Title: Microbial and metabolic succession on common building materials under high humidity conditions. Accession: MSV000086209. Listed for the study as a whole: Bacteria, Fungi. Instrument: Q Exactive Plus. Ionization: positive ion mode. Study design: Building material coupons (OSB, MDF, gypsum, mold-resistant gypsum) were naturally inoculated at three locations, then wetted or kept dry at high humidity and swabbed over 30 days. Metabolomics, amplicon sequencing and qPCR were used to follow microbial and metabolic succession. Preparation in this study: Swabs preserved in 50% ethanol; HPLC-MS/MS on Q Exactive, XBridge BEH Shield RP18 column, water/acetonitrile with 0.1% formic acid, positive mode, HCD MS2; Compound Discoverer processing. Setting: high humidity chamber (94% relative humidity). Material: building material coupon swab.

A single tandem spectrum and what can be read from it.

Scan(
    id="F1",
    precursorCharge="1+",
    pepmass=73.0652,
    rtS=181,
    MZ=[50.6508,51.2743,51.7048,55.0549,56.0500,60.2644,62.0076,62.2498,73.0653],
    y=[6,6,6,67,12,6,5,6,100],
    ion=["","","","C4H7+ (loss of H2O)","","","","","C4H9O+ (precursor)"]
)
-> Composition C4H9O+; not identified further.
Candidates for C4H8O [M+H]+, with the chance of each: 2-methylpropanal, CC(C)C=O, p=0.08; Butanone, CCC(C)=O, p=0.08; Butanal, CCCC=O, p=0.03; other, p=0.81
